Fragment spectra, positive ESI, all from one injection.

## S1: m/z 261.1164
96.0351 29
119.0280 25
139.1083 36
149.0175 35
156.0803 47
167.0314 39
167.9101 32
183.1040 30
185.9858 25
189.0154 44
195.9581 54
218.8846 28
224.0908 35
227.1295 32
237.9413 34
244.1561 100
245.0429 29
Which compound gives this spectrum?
Precursor loses H2S to 227.1295. Low-mass fragments fit 156.0803 C11H10N+. Retention time: 42 s.

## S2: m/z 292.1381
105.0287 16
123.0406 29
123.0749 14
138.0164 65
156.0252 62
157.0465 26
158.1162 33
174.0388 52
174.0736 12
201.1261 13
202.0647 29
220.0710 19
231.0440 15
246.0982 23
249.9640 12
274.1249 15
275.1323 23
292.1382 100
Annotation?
C12H22NO7+; most likely C12H21NO7 as [M+H]+. No structure assigned. A better scan would help confirm this. Confidence 0.83. Retention time: 141 s.
Peak assignments: 138.0164 C6H4NO3+; 158.1162 C8H16NO2+; 174.0388 C6H8NO5+; 174.0736 C7H12NO4+; 246.0982 C10H16NO6+ (C2H6O lost); 274.1249 C12H20NO6+ (H2O lost); 292.1382 C12H22NO7+ (precursor)

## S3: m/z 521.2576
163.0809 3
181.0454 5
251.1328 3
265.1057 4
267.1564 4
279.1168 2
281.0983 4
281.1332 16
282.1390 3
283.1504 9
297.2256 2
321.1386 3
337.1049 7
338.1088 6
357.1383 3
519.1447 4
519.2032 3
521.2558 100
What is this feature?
Unassigned. Retention time: 149 s.

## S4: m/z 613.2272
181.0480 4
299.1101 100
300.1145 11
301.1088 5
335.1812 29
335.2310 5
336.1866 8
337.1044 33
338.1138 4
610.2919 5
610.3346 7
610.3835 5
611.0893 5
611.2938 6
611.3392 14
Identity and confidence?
Candidate ion formulas, none certain: C32H37O12+, score 0.31. Retention time: 197 s.

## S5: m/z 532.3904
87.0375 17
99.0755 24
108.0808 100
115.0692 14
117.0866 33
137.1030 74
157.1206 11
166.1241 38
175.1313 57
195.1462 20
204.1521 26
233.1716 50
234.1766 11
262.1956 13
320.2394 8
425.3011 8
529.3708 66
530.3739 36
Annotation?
Low-mass fragments fit 108.0808 C7H10N+. Retention time: 312 s.

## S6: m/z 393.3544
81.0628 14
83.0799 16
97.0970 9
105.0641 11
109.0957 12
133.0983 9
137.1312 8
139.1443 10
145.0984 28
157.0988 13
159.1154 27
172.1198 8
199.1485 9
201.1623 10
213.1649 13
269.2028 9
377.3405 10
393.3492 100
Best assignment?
Composition C29H45+; not identified further. A better scan would help confirm this. Retention time: 345 s.

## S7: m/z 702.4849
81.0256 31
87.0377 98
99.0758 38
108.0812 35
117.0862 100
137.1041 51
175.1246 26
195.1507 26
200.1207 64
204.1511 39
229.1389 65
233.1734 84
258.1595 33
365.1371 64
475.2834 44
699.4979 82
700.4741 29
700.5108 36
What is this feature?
Low-mass fragments fit 108.0812 C7H10N+. Retention time: 360 s.

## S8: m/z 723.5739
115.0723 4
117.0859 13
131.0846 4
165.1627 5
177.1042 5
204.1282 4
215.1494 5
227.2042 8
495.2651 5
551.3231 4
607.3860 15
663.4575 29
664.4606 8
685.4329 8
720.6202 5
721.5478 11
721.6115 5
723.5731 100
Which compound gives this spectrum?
No annotation. Retention time: 398 s.

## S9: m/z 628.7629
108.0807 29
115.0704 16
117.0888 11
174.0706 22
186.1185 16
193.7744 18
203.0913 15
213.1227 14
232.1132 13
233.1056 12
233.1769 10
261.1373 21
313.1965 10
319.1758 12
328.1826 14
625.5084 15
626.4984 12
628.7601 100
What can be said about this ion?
Low-mass fragments fit 108.0807 C7H10N+. Retention time: 429 s.

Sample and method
Source: Homo sapiens
Acquired on: maXis
Clinical group: healthy
Material: skin
Dataset: DrugMetabolism
